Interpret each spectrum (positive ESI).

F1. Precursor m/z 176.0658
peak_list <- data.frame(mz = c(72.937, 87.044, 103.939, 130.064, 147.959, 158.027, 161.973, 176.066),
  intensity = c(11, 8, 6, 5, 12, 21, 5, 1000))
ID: Reads as inorganic or metal-containing ion. This scan alone may not settle the call. Estimated probability 0.78. RT 1.9 min. CE 32.

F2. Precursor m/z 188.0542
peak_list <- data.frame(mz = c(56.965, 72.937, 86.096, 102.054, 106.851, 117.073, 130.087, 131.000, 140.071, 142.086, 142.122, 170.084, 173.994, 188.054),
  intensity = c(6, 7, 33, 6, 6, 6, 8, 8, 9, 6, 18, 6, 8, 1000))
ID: Ion formula C6H7N5NaO+; adduct and structure open. This ion alone may not settle the call. RT 1.9 min. CE 32.

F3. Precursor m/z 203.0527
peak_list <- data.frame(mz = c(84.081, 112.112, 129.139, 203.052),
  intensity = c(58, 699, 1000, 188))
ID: No confident formula. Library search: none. The spectrum may be mixed. RT 2.0 min. CE 32.

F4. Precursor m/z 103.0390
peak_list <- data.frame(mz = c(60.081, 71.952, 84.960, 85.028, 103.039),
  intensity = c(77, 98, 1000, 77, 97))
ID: Ion C4H7O3+, likely [M+H]+ of C4H6O3; structure open. Some main peaks are unassigned, so the spectrum may be mixed. The spectrum may be mixed. RT 2.0 min. CE 32.

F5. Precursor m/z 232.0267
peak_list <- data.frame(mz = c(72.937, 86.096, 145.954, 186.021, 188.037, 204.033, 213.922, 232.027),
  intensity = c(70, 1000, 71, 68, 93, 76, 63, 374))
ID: Reads as inorganic or metal-containing ion. This scan alone may not settle the call. Estimated probability 0.78. RT 2.0 min. CE 32.

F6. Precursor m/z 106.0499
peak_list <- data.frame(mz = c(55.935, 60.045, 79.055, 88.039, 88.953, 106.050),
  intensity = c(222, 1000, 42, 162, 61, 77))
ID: Likely SERINE, NC(CO)C(=O)O (C3H7NO3, [M+H]+). Estimated probability 0.85. RT 2.0 min. CE 32.
Ranked candidates for C3H7NO3 [M+H]+: SERINE, NC(CO)C(=O)O, p=85%; not listed, p=15%
Fragment ions: 60.045 C2H6NO+; 88.039 C3H6NO2+; 106.050 C3H8NO3+ precursor

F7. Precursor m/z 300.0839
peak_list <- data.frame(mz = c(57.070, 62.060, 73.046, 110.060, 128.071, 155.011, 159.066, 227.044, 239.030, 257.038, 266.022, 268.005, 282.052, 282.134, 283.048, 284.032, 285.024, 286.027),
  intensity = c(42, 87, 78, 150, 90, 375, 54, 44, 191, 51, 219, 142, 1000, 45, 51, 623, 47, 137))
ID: Ion formula probably C11H19KNO6+. This ion alone may not settle the call. RT 2.0 min. CE 32.

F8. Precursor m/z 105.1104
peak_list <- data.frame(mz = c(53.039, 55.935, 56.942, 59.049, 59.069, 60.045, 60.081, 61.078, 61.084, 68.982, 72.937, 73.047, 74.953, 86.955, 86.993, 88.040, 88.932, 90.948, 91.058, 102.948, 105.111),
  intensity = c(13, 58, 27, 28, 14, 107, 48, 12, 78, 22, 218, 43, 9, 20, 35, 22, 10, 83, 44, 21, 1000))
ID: No confident formula. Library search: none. The spectrum may be mixed. RT 2.0 min. CE 32.

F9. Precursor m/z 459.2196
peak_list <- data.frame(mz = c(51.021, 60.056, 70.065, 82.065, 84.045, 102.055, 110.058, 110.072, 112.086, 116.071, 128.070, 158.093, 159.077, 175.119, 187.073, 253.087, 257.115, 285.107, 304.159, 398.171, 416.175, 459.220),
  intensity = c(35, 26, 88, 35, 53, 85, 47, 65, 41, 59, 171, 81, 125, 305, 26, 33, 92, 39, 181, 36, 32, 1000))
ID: Ion C18H31N6O8+, likely [M+H]+ of C18H30N6O8; structure open. Estimated probability 0.87. RT 2.0 min. CE 32.
Fragment ions: 70.065 C4H8N+; 82.065 C5H8N+; 84.045 C4H6NO+; 102.055 C4H8NO2+; 110.058 C4H6N4+•; 110.072 C5H8N3+; 112.086 C5H10N3+; 116.071 C5H10NO2+; 128.070 C6H10NO2+; 158.093 C6H12N3O2+; 159.077 C6H11N2O3+; 175.119 C6H15N4O2+; 187.073 C8H7N6+; 459.220 C18H31N6O8+ precursor

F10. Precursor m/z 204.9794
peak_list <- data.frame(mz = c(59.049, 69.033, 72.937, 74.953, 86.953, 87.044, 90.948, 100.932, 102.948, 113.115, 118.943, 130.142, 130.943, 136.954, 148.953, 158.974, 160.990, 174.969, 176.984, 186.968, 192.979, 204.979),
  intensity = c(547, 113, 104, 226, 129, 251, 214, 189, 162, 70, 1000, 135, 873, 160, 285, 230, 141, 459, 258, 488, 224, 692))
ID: Reads as inorganic or metal-containing ion. Estimated probability 0.80. RT 2.0 min. CE 32.

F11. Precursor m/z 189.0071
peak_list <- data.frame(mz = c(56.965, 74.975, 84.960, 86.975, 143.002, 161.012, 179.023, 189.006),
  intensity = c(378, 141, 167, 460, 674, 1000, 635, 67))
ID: Probably not a sample metabolite as such: calcium adduct ion, CaC5H9O5+. Estimated probability 0.87. RT 2.0 min. CE 32.

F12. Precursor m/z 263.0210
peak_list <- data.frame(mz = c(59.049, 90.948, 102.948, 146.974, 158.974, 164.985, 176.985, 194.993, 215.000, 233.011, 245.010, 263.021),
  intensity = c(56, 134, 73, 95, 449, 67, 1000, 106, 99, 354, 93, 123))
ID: Probably not a sample metabolite as such: iron adduct ion, FeC9H14NO3Na+. Estimated probability 0.81. RT 2.0 min. CE 32.

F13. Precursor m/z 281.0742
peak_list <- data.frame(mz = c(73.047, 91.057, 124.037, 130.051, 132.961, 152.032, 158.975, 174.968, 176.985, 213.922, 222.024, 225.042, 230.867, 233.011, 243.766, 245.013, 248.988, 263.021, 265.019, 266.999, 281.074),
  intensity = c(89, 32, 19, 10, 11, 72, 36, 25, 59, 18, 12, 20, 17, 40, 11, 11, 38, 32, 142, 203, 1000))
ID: Ion formula C10H14N2NaO6+; adduct and structure open. This ion alone may not settle the call. RT 2.0 min. CE 32.

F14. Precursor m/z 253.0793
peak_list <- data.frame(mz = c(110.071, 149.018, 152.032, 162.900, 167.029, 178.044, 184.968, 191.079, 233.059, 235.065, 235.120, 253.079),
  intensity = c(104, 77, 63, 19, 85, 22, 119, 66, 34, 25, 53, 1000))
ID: Ion formula C9H14N2NaO5+; adduct and structure open. This ion alone may not settle the call. RT 2.0 min. CE 32.

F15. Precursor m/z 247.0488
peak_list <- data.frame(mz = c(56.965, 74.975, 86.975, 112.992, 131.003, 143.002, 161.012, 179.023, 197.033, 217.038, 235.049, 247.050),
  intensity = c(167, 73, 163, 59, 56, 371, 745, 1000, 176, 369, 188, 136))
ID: Reads as metal adduct ion. Estimated probability 0.79. RT 2.1 min. CE 32.

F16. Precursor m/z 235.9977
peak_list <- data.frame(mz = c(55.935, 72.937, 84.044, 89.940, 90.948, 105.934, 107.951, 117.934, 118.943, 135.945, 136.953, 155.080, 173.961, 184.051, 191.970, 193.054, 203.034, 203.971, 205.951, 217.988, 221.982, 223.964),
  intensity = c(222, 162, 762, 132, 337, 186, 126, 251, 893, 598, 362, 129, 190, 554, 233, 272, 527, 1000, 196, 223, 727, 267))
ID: Reads as inorganic or metal-containing ion. Estimated probability 0.80. RT 2.1 min. CE 32.

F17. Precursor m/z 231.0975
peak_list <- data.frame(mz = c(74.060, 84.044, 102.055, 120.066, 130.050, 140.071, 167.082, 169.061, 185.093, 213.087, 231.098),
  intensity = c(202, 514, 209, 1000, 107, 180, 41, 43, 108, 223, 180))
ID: [M+H-H2O]+ of C9H16N2O6; a weak lead is Glu-Thr, CC(O)C(NC(=O)C(N)CCC(=O)O)C(=O)O or something close to it. Estimated probability 0.62. RT 2.1 min. CE 32.
Ranked candidates: CC(O)C(NC(=O)C1CCC(=O)N1)C(=O)O as [M+H]+, p=25%; Glu-Thr, CC(O)C(NC(=O)C(N)CCC(=O)O)C(=O)O as [M+H-H2O]+, p=20%; gamma-glutamylthreonine, CC(O)C(NC(=O)CCC(N)C(=O)O)C(=O)O as [M+H-H2O]+, p=4%; not listed, p=51%
Fragment ions: 74.060 C3H8NO+; 84.044 C4H6NO+; 102.055 C4H8NO2+; 120.066 C4H10NO3+; 130.050 C5H8NO3+; 140.071 C7H10NO2+; 167.082 C8H11N2O2+; 169.061 C7H9N2O3+; 185.093 C8H13N2O3+; 213.087 C9H13N2O4+; 231.098 C9H15N2O5+ precursor

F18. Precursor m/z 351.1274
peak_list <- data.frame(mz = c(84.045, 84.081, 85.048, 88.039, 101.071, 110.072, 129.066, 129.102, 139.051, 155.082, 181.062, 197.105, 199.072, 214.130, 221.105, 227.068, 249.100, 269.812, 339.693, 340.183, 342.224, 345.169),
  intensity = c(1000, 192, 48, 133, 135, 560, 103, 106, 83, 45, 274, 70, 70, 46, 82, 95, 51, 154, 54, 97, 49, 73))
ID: Ion formula probably C13H20N4NaO6+. This scan alone may not settle the call. Estimated probability 0.78. The spectrum may be mixed. RT 2.1 min. CE 32.
Fragment ions: 84.045 C4H6NO+; 84.081 C5H10N+; 88.039 C3H6NO2+; 101.071 C4H9N2O+; 110.072 C5H8N3+; 129.066 C5H9N2O2+; 129.102 C6H13N2O+; 139.051 C6H7N2O2+; 155.082 C7H11N2O2+; 197.105 C11H14N2Na+

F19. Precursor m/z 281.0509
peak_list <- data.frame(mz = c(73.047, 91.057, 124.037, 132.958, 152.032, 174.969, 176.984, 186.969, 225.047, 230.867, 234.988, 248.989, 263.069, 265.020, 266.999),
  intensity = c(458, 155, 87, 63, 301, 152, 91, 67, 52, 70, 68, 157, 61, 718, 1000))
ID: Reads as siloxane background ion. Estimated probability 0.95. The spectrum may be mixed. RT 2.1 min. CE 32.

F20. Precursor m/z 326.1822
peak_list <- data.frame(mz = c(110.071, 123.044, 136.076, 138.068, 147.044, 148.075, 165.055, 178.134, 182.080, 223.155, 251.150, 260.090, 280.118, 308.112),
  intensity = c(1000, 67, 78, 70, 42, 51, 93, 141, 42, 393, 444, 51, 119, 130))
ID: [M+H]+ of C14H23N5O4; a weak lead is CC(C)CC(NC(=O)C(N)Cc1cnc[nH]1)C(=O)NCC(=O)O or something close to it. Likely class: Polypeptides. Estimated probability 0.52. RT 2.1 min. CE 32.
Ranked candidates for C14H23N5O4 [M+H]+: CC(C)CC(NC(=O)C(N)Cc1cnc[nH]1)C(=O)NCC(=O)O, p=17%; CCC(C)C(NC(=O)C(N)Cc1cnc[nH]1)C(=O)NCC(=O)O, p=5%; not listed, p=78%
Fragment ions: 110.071 C5H8N3+; 123.044 C7H7O2+; 136.076 C8H10NO+; 147.044 C9H7O2+; 148.075 C9H10NO+; 165.055 C9H9O3+; 178.134 C10H16N3+; 223.155 C11H19N4O+; 251.150 C12H19N4O2+

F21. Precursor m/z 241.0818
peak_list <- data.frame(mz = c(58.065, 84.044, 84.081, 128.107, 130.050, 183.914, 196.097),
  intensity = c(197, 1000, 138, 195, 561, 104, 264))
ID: Ion formula C10H13N2O5+; adduct and structure open. This scan alone may not settle the call. Estimated probability 0.97. The spectrum may be mixed. RT 2.1 min. CE 32.
Ranked candidates for C10H14N2O6 [M+H-H2O]+: PyroGlu-Glu, O=C(O)CCC(NC(=O)C1CCC(=O)N1)C(=O)O, p=19%; O=C(O)CCC1N=C(O)C(CCC(=O)O)N=C1O, p=4%; NC(CCC(=O)O)C(=O)N1C(=O)CCC1C(=O)O (in silico), p=3%; not listed, p=74%
Fragment ions: 58.065 C3H8N+; 84.044 C4H6NO+; 84.081 C5H10N+; 130.050 C5H8NO3+

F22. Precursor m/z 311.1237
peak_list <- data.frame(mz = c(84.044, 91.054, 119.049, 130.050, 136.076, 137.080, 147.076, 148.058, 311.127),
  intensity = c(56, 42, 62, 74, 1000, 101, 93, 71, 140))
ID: Likely tyrosylglutamic acid, NC(Cc1ccc(O)cc1)C(=O)NC(CCC(=O)O)C(=O)O or a close isomer (C14H18N2O6, [M+H]+). Likely class: Carboxylic acids and derivatives. Estimated probability 0.74. RT 2.1 min. CE 32.
Ranked candidates for C14H18N2O6 [M+H]+: tyrosylglutamic acid, NC(Cc1ccc(O)cc1)C(=O)NC(CCC(=O)O)C(=O)O, p=74%; not listed, p=26%
Fragment ions: 84.044 C4H6NO+; 91.054 C7H7+; 119.049 C8H7O+; 130.050 C5H8NO3+; 136.076 C8H10NO+; 147.076 C5H11N2O3+; 311.127 C14H19N2O6+ precursor

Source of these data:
Mass spectrometer: Thermo Q Exactive HF-X Orbitrap
Run type: pooled QC
Sample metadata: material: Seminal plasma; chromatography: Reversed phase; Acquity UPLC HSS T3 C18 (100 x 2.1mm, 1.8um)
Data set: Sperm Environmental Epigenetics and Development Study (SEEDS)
